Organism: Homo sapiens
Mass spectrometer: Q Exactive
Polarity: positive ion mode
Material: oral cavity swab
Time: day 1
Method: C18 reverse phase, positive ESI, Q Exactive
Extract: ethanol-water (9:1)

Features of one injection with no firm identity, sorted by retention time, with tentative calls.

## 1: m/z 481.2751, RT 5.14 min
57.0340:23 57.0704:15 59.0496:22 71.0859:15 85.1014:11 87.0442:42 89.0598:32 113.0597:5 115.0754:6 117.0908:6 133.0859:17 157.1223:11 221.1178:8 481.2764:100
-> C24H42NaO8+; most likely C24H42O8 as [M+Na]+. No structure assigned. Another ion of the same compound would help confirm this. (p = 0.88).
Assigned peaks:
m/z 57.0340 C3H5O+
m/z 57.0704 C4H9+
m/z 59.0496 C3H7O+
m/z 71.0859 C5H11+
m/z 85.1014 C6H13+
m/z 87.0442 C4H7O2+
m/z 89.0598 C4H9O2+
m/z 113.0597 C6H9O2+
m/z 115.0754 C6H11O2+
m/z 117.0908 C6H13O2+
m/z 133.0859 C6H13O3+
m/z 157.1223 C9H17O2+
m/z 221.1178 C13H17O3+
m/z 481.2764 C24H42NaO8+ (precursor)

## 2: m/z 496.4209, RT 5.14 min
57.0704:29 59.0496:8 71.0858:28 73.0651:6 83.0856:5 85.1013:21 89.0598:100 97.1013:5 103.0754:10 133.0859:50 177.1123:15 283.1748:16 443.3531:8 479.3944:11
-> [M+NH4]+ of C26H54O7; a weak lead is 3,6,9,12,15,18-Hexaoxadotriacontan-1-ol, CCCCCCCCCCCCCCOCCOCCOCCOCCOCCOCCO or something close to it. Class: Organooxygen compounds. (p = 0.56).
Candidates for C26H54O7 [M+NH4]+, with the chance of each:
3,6,9,12,15,18-Hexaoxadotriacontan-1-ol, CCCCCCCCCCCCCCOCCOCCOCCOCCOCCOCCO: 0.56
other: 0.44
Assigned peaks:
m/z 57.0704 C4H9+
m/z 59.0496 C3H7O+
m/z 71.0858 C5H11+
m/z 73.0651 C4H9O+
m/z 83.0856 C6H11+
m/z 85.1013 C6H13+
m/z 97.1013 C7H13+
m/z 103.0754 C5H11O2+
m/z 283.1748 C12H27O7+
m/z 479.3944 C26H55O7+

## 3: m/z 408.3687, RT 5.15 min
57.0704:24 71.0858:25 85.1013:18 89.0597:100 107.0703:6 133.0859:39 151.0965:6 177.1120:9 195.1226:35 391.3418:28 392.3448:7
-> [M+NH4]+ of C22H46O5; a weak lead is 2-[2-[2-(2-tetradecoxyethoxy)ethoxy]ethoxy]ethanol, CCCCCCCCCCCCCCOCCOCCOCCOCCO or something close to it. Class: Organooxygen compounds. (p = 0.69).
Candidates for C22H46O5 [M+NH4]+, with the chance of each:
2-[2-[2-(2-tetradecoxyethoxy)ethoxy]ethoxy]ethanol, CCCCCCCCCCCCCCOCCOCCOCCOCCO: 0.69
other: 0.31
Assigned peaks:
m/z 57.0704 C4H9+
m/z 71.0858 C5H11+
m/z 85.1013 C6H13+
m/z 107.0703 C4H11O3+
m/z 151.0965 C6H15O4+
m/z 195.1226 C8H19O5+
m/z 391.3418 C22H47O5+

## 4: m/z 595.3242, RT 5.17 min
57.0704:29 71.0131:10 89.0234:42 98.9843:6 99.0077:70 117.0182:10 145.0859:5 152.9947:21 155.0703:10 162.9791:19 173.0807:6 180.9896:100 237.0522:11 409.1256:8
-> Best ion formula, uncertain: C28H52O11P+. (p = 0.65).
Assigned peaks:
m/z 57.0704 C4H9+
m/z 71.0131 C3H3O2+
m/z 89.0234 C3H5O3+
m/z 98.9843 H4O4P+
m/z 99.0077 C4H3O3+
m/z 117.0182 C4H5O4+
m/z 145.0859 C7H13O3+
m/z 152.9947 C3H6O5P+
m/z 155.0703 C8H11O3+
m/z 162.9791 C4H4O5P+
m/z 173.0807 C8H13O4+
m/z 180.9896 C4H6O6P+
m/z 237.0522 C8H14O6P+
m/z 409.1256 C16H26O10P+

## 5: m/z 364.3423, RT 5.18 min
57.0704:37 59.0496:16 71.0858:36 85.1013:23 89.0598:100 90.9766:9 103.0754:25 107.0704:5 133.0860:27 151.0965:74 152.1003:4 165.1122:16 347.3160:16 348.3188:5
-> [M+NH4]+ of C20H42O4; a weak lead is 2-[2-(2-tetradecoxyethoxy)ethoxy]ethanol, CCCCCCCCCCCCCCOCCOCCOCCO or something close to it. Class: Organooxygen compounds. (p = 0.69).
Candidates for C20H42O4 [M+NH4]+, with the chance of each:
2-[2-(2-tetradecoxyethoxy)ethoxy]ethanol, CCCCCCCCCCCCCCOCCOCCOCCO: 0.69
other: 0.31
Assigned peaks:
m/z 57.0704 C4H9+
m/z 59.0496 C3H7O+
m/z 71.0858 C5H11+
m/z 85.1013 C6H13+
m/z 103.0754 C5H11O2+
m/z 107.0704 C4H11O3+
m/z 151.0965 C6H15O4+
m/z 165.1122 C7H17O4+
m/z 347.3160 C20H43O4+

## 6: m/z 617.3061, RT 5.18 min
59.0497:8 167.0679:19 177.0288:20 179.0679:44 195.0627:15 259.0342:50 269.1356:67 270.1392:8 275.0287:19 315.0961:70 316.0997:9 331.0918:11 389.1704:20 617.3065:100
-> Low-mass fragments fit 59.0497 C3H7O+.

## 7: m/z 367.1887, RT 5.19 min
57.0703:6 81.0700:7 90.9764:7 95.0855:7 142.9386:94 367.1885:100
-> Low-mass fragments fit 95.0855 C7H11+, 81.0700 C6H9+, 57.0703 C4H9+.

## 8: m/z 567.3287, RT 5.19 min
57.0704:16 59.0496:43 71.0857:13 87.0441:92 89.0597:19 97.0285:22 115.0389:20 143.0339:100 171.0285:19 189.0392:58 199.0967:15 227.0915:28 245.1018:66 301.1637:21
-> Low-mass fragments fit 115.0389 C5H7O3+, 89.0597 C4H9O2+, 87.0441 C4H7O2+, 71.0857 C5H11+, 59.0496 C3H7O+, 57.0704 C4H9+. Possible markers: 89.0597 (polyethylene glycol unit). Formula candidates: C32H48NaO7+, score 0.16.

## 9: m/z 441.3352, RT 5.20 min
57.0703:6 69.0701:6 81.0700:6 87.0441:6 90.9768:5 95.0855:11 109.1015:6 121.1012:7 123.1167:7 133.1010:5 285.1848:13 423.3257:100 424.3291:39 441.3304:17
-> C29H45O3+; most likely C29H44O3 as [M+H]+. No structure assigned. (p = 0.86).
Assigned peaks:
m/z 57.0703 C4H9+
m/z 69.0701 C5H9+
m/z 81.0700 C6H9+
m/z 87.0441 C4H7O2+
m/z 95.0855 C7H11+
m/z 109.1015 C8H13+
m/z 121.1012 C9H13+
m/z 123.1167 C9H15+
m/z 133.1010 C10H13+
m/z 285.1848 C19H25O2+
m/z 423.3257 C29H43O2+

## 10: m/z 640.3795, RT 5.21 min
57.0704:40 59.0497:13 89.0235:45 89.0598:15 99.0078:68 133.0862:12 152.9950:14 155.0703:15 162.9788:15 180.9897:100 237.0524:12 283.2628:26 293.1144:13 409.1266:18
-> Low-mass fragments fit 99.0078 C4H3O3+, 89.0598 C4H9O2+, 89.0235 C3H5O3+, 59.0497 C3H7O+, 57.0704 C4H9+. Possible markers: 89.0598 (polyethylene glycol unit).

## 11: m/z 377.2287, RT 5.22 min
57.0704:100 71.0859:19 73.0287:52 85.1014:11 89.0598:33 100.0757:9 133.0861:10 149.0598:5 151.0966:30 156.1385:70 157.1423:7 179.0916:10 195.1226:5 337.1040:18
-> Best ion formula, uncertain: C29H29+. Possibly formed in the source. Some main peaks are unassigned, so the spectrum may be mixed.

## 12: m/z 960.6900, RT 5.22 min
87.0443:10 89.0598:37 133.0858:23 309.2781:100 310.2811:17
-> Low-mass fragments fit 89.0598 C4H9O2+, 87.0443 C4H7O2+. Possible markers: 89.0598 (polyethylene glycol unit).

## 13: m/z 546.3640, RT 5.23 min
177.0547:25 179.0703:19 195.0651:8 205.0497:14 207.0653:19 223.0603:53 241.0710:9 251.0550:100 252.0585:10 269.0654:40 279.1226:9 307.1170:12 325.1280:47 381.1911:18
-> C28H52NO9+; most likely C28H48O9 as [M+NH4]+. No structure assigned. (p = 0.88).
Assigned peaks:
m/z 177.0547 C10H9O3+
m/z 179.0703 C10H11O3+
m/z 195.0651 C10H11O4+
m/z 205.0497 C11H9O4+
m/z 207.0653 C11H11O4+
m/z 223.0603 C11H11O5+
m/z 241.0710 C11H13O6+
m/z 251.0550 C12H11O6+
m/z 269.0654 C12H13O7+
m/z 279.1226 C15H19O5+

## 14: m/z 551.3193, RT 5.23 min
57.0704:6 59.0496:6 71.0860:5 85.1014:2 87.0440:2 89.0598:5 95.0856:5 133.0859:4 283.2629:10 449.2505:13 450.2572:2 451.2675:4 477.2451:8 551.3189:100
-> C28H48NaO9+; most likely C28H48O9 as [M+Na]+. No structure assigned. (p = 0.73).
Assigned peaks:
m/z 57.0704 C4H9+
m/z 59.0496 C3H7O+
m/z 71.0860 C5H11+
m/z 85.1014 C6H13+
m/z 87.0440 C4H7O2+
m/z 89.0598 C4H9O2+
m/z 95.0856 C7H11+
m/z 133.0859 C6H13O3+
m/z 283.2629 C18H35O2+
m/z 450.2572 C23H39NaO7+•
m/z 477.2451 C24H38NaO8+
m/z 551.3189 C28H48NaO9+ (precursor)

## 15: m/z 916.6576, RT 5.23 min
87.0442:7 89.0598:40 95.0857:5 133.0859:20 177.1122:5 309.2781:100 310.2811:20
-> [M+NH4]+ of C46H90O16; probably CCCCCCCCC=CCCCCCCCC(=O)OCCOCCOCCOCCOCCOCCOCCOCCOCCOCCOCCOCCOCCOCCO or a near isomer. (p = 0.74).
Candidates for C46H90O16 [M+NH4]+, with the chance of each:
CCCCCCCCC=CCCCCCCCC(=O)OCCOCCOCCOCCOCCOCCOCCOCCOCCOCCOCCOCCOCCOCCO: 0.74
other: 0.26
Assigned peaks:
m/z 87.0442 C4H7O2+
m/z 89.0598 C4H9O2+
m/z 95.0857 C7H11+
m/z 133.0859 C6H13O3+
m/z 177.1122 C8H17O4+
m/z 309.2781 C20H37O2+

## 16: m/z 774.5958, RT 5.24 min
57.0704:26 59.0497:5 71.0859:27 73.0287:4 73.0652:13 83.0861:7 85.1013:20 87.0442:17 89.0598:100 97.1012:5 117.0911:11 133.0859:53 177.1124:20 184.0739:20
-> [M+NH4]+ of C39H80O13; a weak lead is CCCCCCCCCCCCCCCOCCOCCOCCOCCOCCOCCOCCOCCOCCOCCOCCOCCO or something close to it. Class: Organooxygen compounds. (p = 0.55).
Candidates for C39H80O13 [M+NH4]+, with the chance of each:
CCCCCCCCCCCCCCCOCCOCCOCCOCCOCCOCCOCCOCCOCCOCCOCCOCCO: 0.55
other: 0.45
Assigned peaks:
m/z 57.0704 C4H9+
m/z 59.0497 C3H7O+
m/z 71.0859 C5H11+
m/z 73.0287 C3H5O2+
m/z 73.0652 C4H9O+
m/z 83.0861 C6H11+
m/z 85.1013 C6H13+
m/z 87.0442 C4H7O2+
m/z 89.0598 C4H9O2+
m/z 97.1012 C7H13+
m/z 117.0911 C6H13O2+
m/z 133.0859 C6H13O3+
m/z 177.1124 C8H17O4+
m/z 184.0739 C9H12O4+•

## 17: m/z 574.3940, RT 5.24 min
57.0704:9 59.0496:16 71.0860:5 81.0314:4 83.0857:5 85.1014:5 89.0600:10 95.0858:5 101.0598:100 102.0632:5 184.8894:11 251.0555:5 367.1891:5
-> Low-mass fragments fit 89.0600 C4H9O2+, 85.1014 C6H13+, 59.0496 C3H7O+, 57.0704 C4H9+.

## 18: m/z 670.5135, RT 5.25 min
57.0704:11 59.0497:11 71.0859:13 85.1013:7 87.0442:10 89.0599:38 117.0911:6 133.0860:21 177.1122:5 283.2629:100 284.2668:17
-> [M+NH4]+ of C34H68O11; a weak lead is CCCCCCCCCCCCCCCC(=O)OCCOCCOCCOCCOCCOCCOCCOCCOCCO or something close to it. Class: Fatty Acyls. (p = 0.66).
Candidates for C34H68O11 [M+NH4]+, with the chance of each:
CCCCCCCCCCCCCCCC(=O)OCCOCCOCCOCCOCCOCCOCCOCCOCCO: 0.66
other: 0.34
Assigned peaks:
m/z 57.0704 C4H9+
m/z 59.0497 C3H7O+
m/z 71.0859 C5H11+
m/z 85.1013 C6H13+
m/z 87.0442 C4H7O2+
m/z 89.0599 C4H9O2+
m/z 117.0911 C6H13O2+
m/z 133.0860 C6H13O3+
m/z 177.1122 C8H17O4+
m/z 283.2629 C18H35O2+

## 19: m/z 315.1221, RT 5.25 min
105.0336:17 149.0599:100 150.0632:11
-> Likely Diethylene glycol dibenzoate, O=C(OCCOCCOC(=O)c1ccccc1)c1ccccc1 (C18H18O5, [M+H]+). (p = 0.84).
Candidates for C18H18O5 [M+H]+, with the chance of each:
Diethylene glycol dibenzoate, O=C(OCCOCCOC(=O)c1ccccc1)c1ccccc1: 0.84
other: 0.16
Assigned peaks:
m/z 105.0336 C7H5O+ benzoyl
m/z 149.0599 C9H9O2+ (piece *CCOC(=O)c1ccccc1)

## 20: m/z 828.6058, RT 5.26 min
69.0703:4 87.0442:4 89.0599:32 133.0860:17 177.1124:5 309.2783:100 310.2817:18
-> [M+NH4]+ of C42H82O14; a weak lead is CCCCCCCCC=CCCCCCCCC(=O)OCCOCCOCCOCCOCCOCCOCCOCCOCCOCCOCCOCCO or something close to it. (p = 0.69).
Candidates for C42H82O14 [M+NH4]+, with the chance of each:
CCCCCCCCC=CCCCCCCCC(=O)OCCOCCOCCOCCOCCOCCOCCOCCOCCOCCOCCOCCO: 0.69
other: 0.31
Assigned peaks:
m/z 69.0703 C5H9+
m/z 87.0442 C4H7O2+
m/z 89.0599 C4H9O2+
m/z 133.0860 C6H13O3+
m/z 177.1124 C8H17O4+
m/z 309.2783 C20H37O2+

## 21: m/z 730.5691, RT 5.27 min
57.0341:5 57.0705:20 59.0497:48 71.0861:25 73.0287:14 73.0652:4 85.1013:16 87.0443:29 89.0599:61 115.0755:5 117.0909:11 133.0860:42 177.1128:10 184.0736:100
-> Low-mass fragments fit 89.0599 C4H9O2+, 87.0443 C4H7O2+, 85.1013 C6H13+, 73.0287 C3H5O2+, 71.0861 C5H11+, 59.0497 C3H7O+, 57.0705 C4H9+, 57.0341 C3H5O+. Possible markers: 89.0599 (polyethylene glycol unit).

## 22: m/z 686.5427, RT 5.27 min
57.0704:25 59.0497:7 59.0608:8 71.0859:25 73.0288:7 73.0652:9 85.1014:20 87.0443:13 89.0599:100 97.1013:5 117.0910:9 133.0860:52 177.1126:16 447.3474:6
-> [M+NH4]+ of C35H72O11; a weak lead is CCCCCCCCCCCCCCCOCCOCCOCCOCCOCCOCCOCCOCCOCCOCCO or something close to it. Class: Organooxygen compounds. (p = 0.52).
Candidates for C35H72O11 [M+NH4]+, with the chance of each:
CCCCCCCCCCCCCCCOCCOCCOCCOCCOCCOCCOCCOCCOCCOCCO: 0.40
other: 0.60
Assigned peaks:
m/z 57.0704 C4H9+
m/z 59.0497 C3H7O+
m/z 71.0859 C5H11+
m/z 73.0288 C3H5O2+
m/z 73.0652 C4H9O+
m/z 85.1014 C6H13+
m/z 87.0443 C4H7O2+
m/z 89.0599 C4H9O2+
m/z 97.1013 C7H13+
m/z 117.0910 C6H13O2+
m/z 133.0860 C6H13O3+
m/z 177.1126 C8H17O4+

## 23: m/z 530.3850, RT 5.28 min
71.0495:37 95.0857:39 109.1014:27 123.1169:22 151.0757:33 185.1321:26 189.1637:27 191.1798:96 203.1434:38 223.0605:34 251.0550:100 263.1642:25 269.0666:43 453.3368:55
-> C32H52NO5+; most likely C32H48O5 as [M+NH4]+. No structure assigned. (p = 0.76).
Candidates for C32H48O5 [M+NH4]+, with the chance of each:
CC(=O)OC1CCC2(C)C(CCC3(C)C2CCC2C4=C(C(C)C)C(=O)CC4(C(=O)O)CCC23C)C1(C)C: 0.09
CC(=O)OC1CCC2(C)C(CCC3(C)C2CC=C2C4CC5(C)C(=O)OC5C(O)C4(C)CCC23C)C1(C)C: 0.03
other: 0.88
Assigned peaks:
m/z 71.0495 C4H7O+
m/z 95.0857 C7H11+
m/z 109.1014 C8H13+
m/z 123.1169 C9H15+
m/z 151.0757 C9H11O2+
m/z 185.1321 C14H17+
m/z 189.1637 C14H21+
m/z 191.1798 C14H23+
m/z 203.1434 C14H19O+
m/z 223.0605 C11H11O5+
m/z 263.1642 C16H23O3+
m/z 453.3368 C30H45O3+

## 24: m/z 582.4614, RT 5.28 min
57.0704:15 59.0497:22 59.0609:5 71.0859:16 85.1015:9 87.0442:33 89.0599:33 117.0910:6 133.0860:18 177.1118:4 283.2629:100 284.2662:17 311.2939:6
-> [M+NH4]+ of C30H60O9; a weak lead is CCCCCCCCCCCCCCCC(=O)OCCOCCOCCOCCOCCOCCOCCO or something close to it. (p = 0.70).
Candidates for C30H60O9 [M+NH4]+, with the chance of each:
CCCCCCCCCCCCCCCC(=O)OCCOCCOCCOCCOCCOCCOCCO: 0.70
other: 0.30
Assigned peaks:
m/z 57.0704 C4H9+
m/z 59.0497 C3H7O+
m/z 71.0859 C5H11+
m/z 85.1015 C6H13+
m/z 87.0442 C4H7O2+
m/z 89.0599 C4H9O2+
m/z 117.0910 C6H13O2+
m/z 133.0860 C6H13O3+
m/z 177.1118 C8H17O4+
m/z 283.2629 C18H35O2+
m/z 311.2939 C20H39O2+

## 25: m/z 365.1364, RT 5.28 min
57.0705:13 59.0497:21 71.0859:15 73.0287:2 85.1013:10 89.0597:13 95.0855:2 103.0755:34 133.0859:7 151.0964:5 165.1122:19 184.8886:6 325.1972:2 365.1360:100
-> [M+Na]+ of C20H22O5; a weak lead is Di(propylene glycol) dibenzoate, CC(COCC(C)OC(=O)c1ccccc1)OC(=O)c1ccccc1 or something close to it. Another ion of the same compound would help confirm this. (p = 0.53).
Assigned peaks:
m/z 57.0705 C4H9+
m/z 59.0497 C3H7O+
m/z 71.0859 C5H11+
m/z 73.0287 C3H5O2+
m/z 85.1013 C6H13+
m/z 95.0855 C7H11+
m/z 103.0755 C5H11O2+
m/z 151.0964 C6H15O4+
m/z 365.1360 C20H22NaO5+ (precursor)

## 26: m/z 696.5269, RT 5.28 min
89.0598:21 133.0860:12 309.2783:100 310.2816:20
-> [M+NH4]+ of C36H70O11; a weak lead is CCCCCCCCC=CCCCCCCCC(=O)OCCOCCOCCOCCOCCOCCOCCOCCOCCO or something close to it. Class: Fatty Acyls. (p = 0.65).
Candidates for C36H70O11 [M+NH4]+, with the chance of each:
CCCCCCCCC=CCCCCCCCC(=O)OCCOCCOCCOCCOCCOCCOCCOCCOCCO: 0.65
other: 0.35
Assigned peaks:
m/z 89.0598 C4H9O2+
m/z 133.0860 C6H13O3+
m/z 309.2783 C20H37O2+

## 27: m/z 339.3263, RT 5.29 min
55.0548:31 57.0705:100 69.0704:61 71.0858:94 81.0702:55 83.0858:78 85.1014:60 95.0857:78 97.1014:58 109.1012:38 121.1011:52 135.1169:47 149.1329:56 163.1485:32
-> [M+H-H2O]+ of C22H44O3; a weak lead is 8-hydroxydocosanoic acid, CCCCCCCCCCCCCCC(O)CCCCCCC(=O)O or something close to it. Class: Fatty Acyls. (p = 0.51).
Assigned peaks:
m/z 55.0548 C4H7+
m/z 57.0705 C4H9+
m/z 69.0704 C5H9+
m/z 71.0858 C5H11+
m/z 81.0702 C6H9+
m/z 83.0858 C6H11+
m/z 85.1014 C6H13+
m/z 95.0857 C7H11+
m/z 97.1014 C7H13+
m/z 109.1012 C8H13+
m/z 121.1011 C9H13+
m/z 135.1169 C10H15+
m/z 149.1329 C11H17+
m/z 163.1485 C12H19+

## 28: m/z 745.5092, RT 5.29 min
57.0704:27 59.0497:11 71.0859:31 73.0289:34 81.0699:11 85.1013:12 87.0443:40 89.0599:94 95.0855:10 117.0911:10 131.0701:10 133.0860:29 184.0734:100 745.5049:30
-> Low-mass fragments fit 95.0855 C7H11+, 89.0599 C4H9O2+, 87.0443 C4H7O2+, 85.1013 C6H13+, 81.0699 C6H9+, 73.0289 C3H5O2+, 71.0859 C5H11+, 59.0497 C3H7O+, 57.0704 C4H9+. Possible markers: 89.0599 (polyethylene glycol unit).

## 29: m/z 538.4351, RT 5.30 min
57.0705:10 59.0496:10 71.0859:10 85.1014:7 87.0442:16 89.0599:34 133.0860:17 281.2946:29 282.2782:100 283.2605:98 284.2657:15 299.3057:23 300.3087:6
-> Best ion formula, uncertain: C28H60NO8+. This scan alone may not settle the call. (p = 0.79).
Assigned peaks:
m/z 57.0705 C4H9+
m/z 59.0496 C3H7O+
m/z 71.0859 C5H11+
m/z 85.1014 C6H13+
m/z 87.0442 C4H7O2+
m/z 282.2782 C18H36NO+
